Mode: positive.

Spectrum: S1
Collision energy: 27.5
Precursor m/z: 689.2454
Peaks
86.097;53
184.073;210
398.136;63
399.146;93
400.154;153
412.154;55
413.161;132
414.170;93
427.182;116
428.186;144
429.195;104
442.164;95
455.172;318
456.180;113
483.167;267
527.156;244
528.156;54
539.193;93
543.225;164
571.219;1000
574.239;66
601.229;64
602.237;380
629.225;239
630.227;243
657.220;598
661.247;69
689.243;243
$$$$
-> Neutral losses: CH4O to 657.220, C2H4O2 to 629.225. By mass alone: 86.097 C5H12N+. Candidate ion formulas, none certain: C35H37N4O11+ 0.20.

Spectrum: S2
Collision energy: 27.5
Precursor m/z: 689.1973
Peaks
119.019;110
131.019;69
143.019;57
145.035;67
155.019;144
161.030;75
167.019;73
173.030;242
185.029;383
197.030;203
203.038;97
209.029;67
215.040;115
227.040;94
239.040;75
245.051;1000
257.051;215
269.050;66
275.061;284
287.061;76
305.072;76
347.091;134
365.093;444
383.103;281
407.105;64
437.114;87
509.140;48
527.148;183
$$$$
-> Neutral losses: C12H20O10 to 365.093. Candidate ion formulas, none certain: C35H33N2O13+ 0.21.

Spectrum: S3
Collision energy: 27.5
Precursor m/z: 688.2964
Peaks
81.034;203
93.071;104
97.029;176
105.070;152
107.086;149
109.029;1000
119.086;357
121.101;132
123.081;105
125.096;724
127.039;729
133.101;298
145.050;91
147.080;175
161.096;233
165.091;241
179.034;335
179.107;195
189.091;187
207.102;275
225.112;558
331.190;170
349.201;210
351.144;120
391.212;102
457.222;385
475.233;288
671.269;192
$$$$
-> Best ion formula, uncertain: C35H46NO13+.
Peak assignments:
- m/z 671.269 C35H43O13+ (NH3 lost)
- m/z 475.233 C26H35O8+
- m/z 457.222 C26H33O7+
- m/z 391.212 C22H31O6+
- m/z 351.144 C18H23O7+
- m/z 349.201 C20H29O5+
- m/z 331.190 C20H27O4+
- m/z 225.112 C12H17O4+
- m/z 207.102 C12H15O3+
- m/z 189.091 C12H13O2+
- m/z 179.107 C11H15O2+
- m/z 179.034 C9H7O4+
- m/z 165.091 C10H13O2+
- m/z 161.096 C11H13O+
- m/z 147.080 C10H11O+
- m/z 145.050 C6H9O4+
- m/z 133.101 C10H13+
- m/z 127.039 C6H7O3+
- m/z 125.096 C8H13O+
- m/z 123.081 C8H11O+
- m/z 121.101 C9H13+
- m/z 119.086 C9H11+
- m/z 109.029 C6H5O2+
- m/z 107.086 C8H11+
- m/z 105.070 C8H9+
- m/z 97.029 C5H5O2+
- m/z 93.071 C7H9+
- m/z 81.034 C5H5O+

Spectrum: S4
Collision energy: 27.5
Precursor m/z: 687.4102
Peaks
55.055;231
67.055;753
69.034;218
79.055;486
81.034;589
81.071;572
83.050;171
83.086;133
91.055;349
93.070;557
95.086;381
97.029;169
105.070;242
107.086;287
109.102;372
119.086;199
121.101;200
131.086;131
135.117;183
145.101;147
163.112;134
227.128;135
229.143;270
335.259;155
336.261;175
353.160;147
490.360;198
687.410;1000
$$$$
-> By mass alone: 163.112 C11H15O+, 145.101 C11H13+, 135.117 C10H15+, 131.086 C10H11+, 121.101 C9H13+, 119.086 C9H11+, 109.102 C8H13+, 107.086 C8H11+, 105.070 C8H9+, 97.029 C5H5O2+, 95.086 C7H11+, 93.070 C7H9+, 91.055 C7H7+, 83.086 C6H11+, 83.050 C5H7O+, 81.071 C6H9+, 81.034 C5H5O+, 79.055 C6H7+.

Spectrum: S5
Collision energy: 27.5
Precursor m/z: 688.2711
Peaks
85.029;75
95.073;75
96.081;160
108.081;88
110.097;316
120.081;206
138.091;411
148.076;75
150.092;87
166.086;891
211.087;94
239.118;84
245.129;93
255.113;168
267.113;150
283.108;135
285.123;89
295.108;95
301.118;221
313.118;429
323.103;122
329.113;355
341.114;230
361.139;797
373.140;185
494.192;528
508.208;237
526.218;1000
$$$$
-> Neutral losses: C6H10O5 to 526.218, C6H12O6 to 508.208. By mass alone: 150.092 C9H12NO+, 138.091 C8H12NO+, 120.081 C8H10N+, 110.097 C7H12N+, 108.081 C7H10N+, 96.081 C6H10N+, 85.029 C4H5O2+. Candidate ion formulas, none certain: C33H42N3O13+ 0.13.

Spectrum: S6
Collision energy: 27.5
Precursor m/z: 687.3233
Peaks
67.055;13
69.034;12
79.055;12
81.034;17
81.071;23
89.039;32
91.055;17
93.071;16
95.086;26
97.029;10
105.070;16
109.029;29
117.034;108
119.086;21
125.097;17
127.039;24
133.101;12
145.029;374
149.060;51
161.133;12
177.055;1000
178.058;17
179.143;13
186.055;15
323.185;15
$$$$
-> Best ion formula, uncertain: C33H51O15+.
Peak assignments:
- m/z 177.055 C10H9O3+
- m/z 149.060 C9H9O2+
- m/z 145.029 C9H5O2+
- m/z 117.034 C8H5O+

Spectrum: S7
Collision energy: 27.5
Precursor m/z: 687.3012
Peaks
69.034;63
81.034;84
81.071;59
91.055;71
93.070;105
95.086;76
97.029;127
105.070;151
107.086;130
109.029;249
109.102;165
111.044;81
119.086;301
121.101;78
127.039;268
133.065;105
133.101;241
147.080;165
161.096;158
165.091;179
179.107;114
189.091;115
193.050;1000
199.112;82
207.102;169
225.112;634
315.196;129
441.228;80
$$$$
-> Candidate ion formulas, none certain: C36H47O13+ 0.72. The first would be C36H46O13 as [M+H]+. Assuming C36H47O13+: fragments: 441.228 C26H33O6+, 315.196 C20H27O3+, 225.112 C12H17O4+, 207.102 C12H15O3+, 199.112 C14H15O+, 193.050 C10H9O4+, 189.091 C12H13O2+, 179.107 C11H15O2+, 165.091 C10H13O2+, 161.096 C11H13O+, 147.080 C10H11O+, 133.101 C10H13+, 133.065 C9H9O+, 127.039 C6H7O3+, 121.101 C9H13+, 119.086 C9H11+, 111.044 C6H7O2+, 109.102 C8H13+, 109.029 C6H5O2+, 107.086 C8H11+, 105.070 C8H9+, 97.029 C5H5O2+, 95.086 C7H11+, 93.070 C7H9+, 91.055 C7H7+, 81.071 C6H9+, 81.034 C5H5O+, 69.034 C4H5O+.

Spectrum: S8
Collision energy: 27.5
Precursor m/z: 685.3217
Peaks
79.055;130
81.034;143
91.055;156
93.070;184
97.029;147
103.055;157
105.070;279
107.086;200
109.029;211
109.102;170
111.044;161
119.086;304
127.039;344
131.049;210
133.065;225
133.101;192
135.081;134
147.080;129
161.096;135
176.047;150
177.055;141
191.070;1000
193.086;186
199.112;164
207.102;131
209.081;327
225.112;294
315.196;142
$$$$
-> Candidate ion formulas, none certain: C37H49O12+ 0.77. The first would be C37H48O12 as [M+H]+. Assuming C37H49O12+: fragment formulas: 315.196 C20H27O3+, 225.112 C12H17O4+, 209.081 C11H13O4+, 207.102 C12H15O3+, 199.112 C14H15O+, 193.086 C11H13O3+, 191.070 C11H11O3+, 177.055 C10H9O3+, 161.096 C11H13O+, 147.080 C10H11O+, 135.081 C9H11O+, 133.101 C10H13+, 133.065 C9H9O+, 131.049 C9H7O+, 127.039 C6H7O3+, 119.086 C9H11+, 111.044 C6H7O2+, 109.102 C8H13+, 109.029 C6H5O2+, 107.086 C8H11+, 105.070 C8H9+, 103.055 C8H7+, 97.029 C5H5O2+, 93.070 C7H9+, 91.055 C7H7+, 81.034 C5H5O+, 79.055 C6H7+.

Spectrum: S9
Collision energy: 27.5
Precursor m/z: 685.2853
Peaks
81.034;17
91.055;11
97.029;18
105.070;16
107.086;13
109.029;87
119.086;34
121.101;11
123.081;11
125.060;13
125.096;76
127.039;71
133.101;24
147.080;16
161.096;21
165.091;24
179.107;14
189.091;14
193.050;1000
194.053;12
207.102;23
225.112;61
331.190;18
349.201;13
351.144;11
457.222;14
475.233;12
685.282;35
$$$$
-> Candidate ion formulas, none certain: C36H45O13+ 0.67. The first would be C36H44O13 as [M+H]+. Assuming C36H45O13+: assigned ions: 225.112 C12H17O4+, 193.050 C10H9O4+, 127.039 C6H7O3+, 125.096 C8H13O+, 109.029 C6H5O2+.

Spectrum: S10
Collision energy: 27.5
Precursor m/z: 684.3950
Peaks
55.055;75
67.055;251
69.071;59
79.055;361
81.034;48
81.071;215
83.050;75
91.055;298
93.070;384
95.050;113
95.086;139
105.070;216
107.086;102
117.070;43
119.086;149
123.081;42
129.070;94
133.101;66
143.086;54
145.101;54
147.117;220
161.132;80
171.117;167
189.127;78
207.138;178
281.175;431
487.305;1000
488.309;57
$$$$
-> Likely formula C35H54O12 ([M+NH4]+, ion C35H58NO12+).
Peak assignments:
- m/z 487.305 C29H43O6+
- m/z 281.175 C16H25O4+
- m/z 207.138 C13H19O2+
- m/z 189.127 C13H17O+
- m/z 171.117 C13H15+
- m/z 161.132 C12H17+
- m/z 147.117 C11H15+
- m/z 145.101 C11H13+
- m/z 143.086 C11H11+
- m/z 133.101 C10H13+
- m/z 129.070 C10H9+
- m/z 123.081 C8H11O+
- m/z 119.086 C9H11+
- m/z 117.070 C9H9+
- m/z 107.086 C8H11+
- m/z 105.070 C8H9+
- m/z 95.086 C7H11+
- m/z 95.050 C6H7O+
- m/z 93.070 C7H9+
- m/z 91.055 C7H7+
- m/z 83.050 C5H7O+
- m/z 81.071 C6H9+
- m/z 81.034 C5H5O+
- m/z 79.055 C6H7+
- m/z 69.071 C5H9+
- m/z 67.055 C5H7+
- m/z 55.055 C4H7+

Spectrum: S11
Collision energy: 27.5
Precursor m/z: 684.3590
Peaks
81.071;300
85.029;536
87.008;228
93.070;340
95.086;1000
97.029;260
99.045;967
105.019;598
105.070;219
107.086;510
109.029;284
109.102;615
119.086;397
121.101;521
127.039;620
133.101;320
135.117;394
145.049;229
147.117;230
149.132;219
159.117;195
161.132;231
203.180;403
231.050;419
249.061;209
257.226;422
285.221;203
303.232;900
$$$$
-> Likely formula C34H50O13 ([M+NH4]+, ion C34H54NO13+).
Peak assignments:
- m/z 303.232 C20H31O2+
- m/z 257.226 C19H29+
- m/z 249.061 C9H13O8+
- m/z 231.050 C9H11O7+
- m/z 203.180 C15H23+
- m/z 161.132 C12H17+
- m/z 159.117 C12H15+
- m/z 149.132 C11H17+
- m/z 147.117 C11H15+
- m/z 145.049 C6H9O4+
- m/z 135.117 C10H15+
- m/z 133.101 C10H13+
- m/z 127.039 C6H7O3+
- m/z 121.101 C9H13+
- m/z 119.086 C9H11+
- m/z 109.102 C8H13+
- m/z 109.029 C6H5O2+
- m/z 107.086 C8H11+
- m/z 105.070 C8H9+
- m/z 105.019 C3H5O4+
- m/z 99.045 C5H7O2+
- m/z 97.029 C5H5O2+
- m/z 95.086 C7H11+
- m/z 93.070 C7H9+
- m/z 87.008 C3H3O3+
- m/z 85.029 C4H5O2+
- m/z 81.071 C6H9+

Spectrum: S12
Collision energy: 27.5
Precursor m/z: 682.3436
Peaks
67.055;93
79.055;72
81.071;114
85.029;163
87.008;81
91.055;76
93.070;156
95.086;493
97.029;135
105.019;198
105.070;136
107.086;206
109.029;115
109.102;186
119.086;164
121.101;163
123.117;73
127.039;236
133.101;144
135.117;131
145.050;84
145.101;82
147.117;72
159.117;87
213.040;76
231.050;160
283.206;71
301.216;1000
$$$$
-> Best ion formula, uncertain: C34H52NO13+.
Peak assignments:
- m/z 301.216 C20H29O2+
- m/z 283.206 C20H27O+
- m/z 231.050 C9H11O7+
- m/z 213.040 C9H9O6+
- m/z 159.117 C12H15+
- m/z 147.117 C11H15+
- m/z 145.101 C11H13+
- m/z 145.050 C6H9O4+
- m/z 135.117 C10H15+
- m/z 133.101 C10H13+
- m/z 127.039 C6H7O3+
- m/z 123.117 C9H15+
- m/z 121.101 C9H13+
- m/z 119.086 C9H11+
- m/z 109.102 C8H13+
- m/z 109.029 C6H5O2+
- m/z 107.086 C8H11+
- m/z 105.070 C8H9+
- m/z 105.019 C3H5O4+
- m/z 97.029 C5H5O2+
- m/z 95.086 C7H11+
- m/z 93.070 C7H9+
- m/z 91.055 C7H7+
- m/z 87.008 C3H3O3+
- m/z 85.029 C4H5O2+
- m/z 81.071 C6H9+
- m/z 79.055 C6H7+
- m/z 67.055 C5H7+

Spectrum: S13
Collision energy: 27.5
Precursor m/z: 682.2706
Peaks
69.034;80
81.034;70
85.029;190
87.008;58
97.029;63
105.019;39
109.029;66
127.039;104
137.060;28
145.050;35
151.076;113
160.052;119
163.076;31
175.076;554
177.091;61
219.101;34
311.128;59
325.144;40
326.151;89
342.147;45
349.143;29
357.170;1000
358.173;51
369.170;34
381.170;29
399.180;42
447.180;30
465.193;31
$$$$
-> Best ion formula, uncertain: C32H44NO15+.
Peak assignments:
- m/z 399.180 C23H27O6+
- m/z 357.170 C21H25O5+
- m/z 325.144 C20H21O4+
- m/z 311.128 C19H19O4+
- m/z 177.091 C11H13O2+
- m/z 175.076 C11H11O2+
- m/z 160.052 C10H8O2+•
- m/z 151.076 C9H11O2+
- m/z 127.039 C6H7O3+
- m/z 109.029 C6H5O2+
- m/z 97.029 C5H5O2+
- m/z 87.008 C3H3O3+
- m/z 85.029 C4H5O2+
- m/z 81.034 C5H5O+
- m/z 69.034 C4H5O+

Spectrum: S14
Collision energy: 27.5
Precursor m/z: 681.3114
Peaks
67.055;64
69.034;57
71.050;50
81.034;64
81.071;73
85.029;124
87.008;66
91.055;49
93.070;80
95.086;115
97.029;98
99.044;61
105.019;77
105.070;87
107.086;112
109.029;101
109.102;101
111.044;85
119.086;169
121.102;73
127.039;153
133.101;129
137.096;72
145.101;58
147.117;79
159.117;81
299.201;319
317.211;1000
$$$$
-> Best ion formula, uncertain: C34H49O14+.
Peak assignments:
- m/z 317.211 C20H29O3+
- m/z 299.201 C20H27O2+
- m/z 159.117 C12H15+
- m/z 147.117 C11H15+
- m/z 145.101 C11H13+
- m/z 137.096 C9H13O+
- m/z 133.101 C10H13+
- m/z 127.039 C6H7O3+
- m/z 121.102 C9H13+
- m/z 119.086 C9H11+
- m/z 111.044 C6H7O2+
- m/z 109.102 C8H13+
- m/z 109.029 C6H5O2+
- m/z 107.086 C8H11+
- m/z 105.070 C8H9+
- m/z 105.019 C3H5O4+
- m/z 99.044 C5H7O2+
- m/z 97.029 C5H5O2+
- m/z 95.086 C7H11+
- m/z 93.070 C7H9+
- m/z 91.055 C7H7+
- m/z 87.008 C3H3O3+
- m/z 85.029 C4H5O2+
- m/z 81.071 C6H9+
- m/z 81.034 C5H5O+
- m/z 71.050 C4H7O+
- m/z 69.034 C4H5O+
- m/z 67.055 C5H7+

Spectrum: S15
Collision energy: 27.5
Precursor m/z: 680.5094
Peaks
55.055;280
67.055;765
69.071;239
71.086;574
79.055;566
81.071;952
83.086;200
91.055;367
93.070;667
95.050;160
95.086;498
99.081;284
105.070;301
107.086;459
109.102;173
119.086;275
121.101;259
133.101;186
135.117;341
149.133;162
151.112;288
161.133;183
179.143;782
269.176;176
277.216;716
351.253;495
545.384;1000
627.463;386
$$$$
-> Best ion formula, uncertain: C39H70NO8+.
Peak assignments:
- m/z 627.463 C39H63O6+ (2 H2O + NH3 lost)
- m/z 351.253 C21H35O4+
- m/z 277.216 C18H29O2+
- m/z 269.176 C15H25O4+
- m/z 179.143 C12H19O+
- m/z 161.133 C12H17+
- m/z 151.112 C10H15O+
- m/z 149.133 C11H17+
- m/z 135.117 C10H15+
- m/z 133.101 C10H13+
- m/z 121.101 C9H13+
- m/z 119.086 C9H11+
- m/z 109.102 C8H13+
- m/z 107.086 C8H11+
- m/z 105.070 C8H9+
- m/z 99.081 C6H11O+
- m/z 95.086 C7H11+
- m/z 95.050 C6H7O+
- m/z 93.070 C7H9+
- m/z 91.055 C7H7+
- m/z 83.086 C6H11+
- m/z 81.071 C6H9+
- m/z 79.055 C6H7+
- m/z 71.086 C5H11+
- m/z 69.071 C5H9+
- m/z 67.055 C5H7+
- m/z 55.055 C4H7+

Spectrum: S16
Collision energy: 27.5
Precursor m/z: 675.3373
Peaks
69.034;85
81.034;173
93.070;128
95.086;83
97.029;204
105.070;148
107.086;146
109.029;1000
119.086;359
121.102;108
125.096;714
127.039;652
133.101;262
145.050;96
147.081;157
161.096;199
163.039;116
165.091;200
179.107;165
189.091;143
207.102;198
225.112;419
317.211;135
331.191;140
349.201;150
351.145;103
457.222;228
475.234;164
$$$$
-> Best ion formula, uncertain: C36H51O12+.
Peak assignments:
- m/z 475.234 C26H35O8+
- m/z 457.222 C26H33O7+
- m/z 351.145 C18H23O7+
- m/z 349.201 C20H29O5+
- m/z 331.191 C20H27O4+
- m/z 317.211 C20H29O3+
- m/z 225.112 C12H17O4+
- m/z 207.102 C12H15O3+
- m/z 189.091 C12H13O2+
- m/z 179.107 C11H15O2+
- m/z 165.091 C10H13O2+
- m/z 163.039 C9H7O3+
- m/z 161.096 C11H13O+
- m/z 147.081 C10H11O+
- m/z 145.050 C6H9O4+
- m/z 133.101 C10H13+
- m/z 127.039 C6H7O3+
- m/z 125.096 C8H13O+
- m/z 121.102 C9H13+
- m/z 119.086 C9H11+
- m/z 109.029 C6H5O2+
- m/z 107.086 C8H11+
- m/z 105.070 C8H9+
- m/z 97.029 C5H5O2+
- m/z 95.086 C7H11+
- m/z 93.070 C7H9+
- m/z 81.034 C5H5O+
- m/z 69.034 C4H5O+

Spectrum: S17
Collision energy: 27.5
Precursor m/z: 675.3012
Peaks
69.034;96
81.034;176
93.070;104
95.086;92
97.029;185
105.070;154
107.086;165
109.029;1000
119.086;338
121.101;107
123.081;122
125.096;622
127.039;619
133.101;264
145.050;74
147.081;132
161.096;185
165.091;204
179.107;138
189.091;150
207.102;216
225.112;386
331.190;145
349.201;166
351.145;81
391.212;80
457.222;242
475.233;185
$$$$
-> Best ion formula, uncertain: C35H47O13+.
Peak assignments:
- m/z 475.233 C26H35O8+
- m/z 457.222 C26H33O7+
- m/z 391.212 C22H31O6+
- m/z 351.145 C18H23O7+
- m/z 349.201 C20H29O5+
- m/z 331.190 C20H27O4+
- m/z 225.112 C12H17O4+
- m/z 207.102 C12H15O3+
- m/z 189.091 C12H13O2+
- m/z 179.107 C11H15O2+
- m/z 165.091 C10H13O2+
- m/z 161.096 C11H13O+
- m/z 147.081 C10H11O+
- m/z 145.050 C6H9O4+
- m/z 133.101 C10H13+
- m/z 127.039 C6H7O3+
- m/z 125.096 C8H13O+
- m/z 123.081 C8H11O+
- m/z 121.101 C9H13+
- m/z 119.086 C9H11+
- m/z 109.029 C6H5O2+
- m/z 107.086 C8H11+
- m/z 105.070 C8H9+
- m/z 97.029 C5H5O2+
- m/z 95.086 C7H11+
- m/z 93.070 C7H9+
- m/z 81.034 C5H5O+
- m/z 69.034 C4H5O+

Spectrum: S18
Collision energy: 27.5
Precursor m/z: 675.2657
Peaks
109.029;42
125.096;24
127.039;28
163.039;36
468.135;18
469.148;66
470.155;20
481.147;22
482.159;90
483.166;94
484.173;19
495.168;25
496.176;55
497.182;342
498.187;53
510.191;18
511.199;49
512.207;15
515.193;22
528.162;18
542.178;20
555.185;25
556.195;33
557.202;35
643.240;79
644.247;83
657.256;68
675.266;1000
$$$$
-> Neutral losses: H2O to 657.256, CH4O to 643.240. By mass alone: 127.039 C6H7O3+, 125.096 C8H13O+, 109.029 C6H5O2+. Candidate ion formulas, none certain: C35H39N4O10+ 0.27.

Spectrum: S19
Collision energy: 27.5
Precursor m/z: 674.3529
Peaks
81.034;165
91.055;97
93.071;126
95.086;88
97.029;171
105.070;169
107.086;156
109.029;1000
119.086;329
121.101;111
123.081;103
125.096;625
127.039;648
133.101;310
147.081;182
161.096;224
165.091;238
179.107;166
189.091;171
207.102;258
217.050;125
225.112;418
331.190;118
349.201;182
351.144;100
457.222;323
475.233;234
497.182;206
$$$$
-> By mass alone: 133.101 C10H13+, 127.039 C6H7O3+, 125.096 C8H13O+, 123.081 C8H11O+, 121.101 C9H13+, 119.086 C9H11+, 109.029 C6H5O2+, 107.086 C8H11+, 105.070 C8H9+, 97.029 C5H5O2+, 95.086 C7H11+, 93.071 C7H9+, 91.055 C7H7+, 81.034 C5H5O+. Candidate ion formulas, none certain: C36H52NO11+ 0.44.

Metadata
Study organism: Solidago canadensis
Acquired on: Q Exactive
Project: Reference metabolome of Solidago canadensis, several tissues, redundant spectra removed
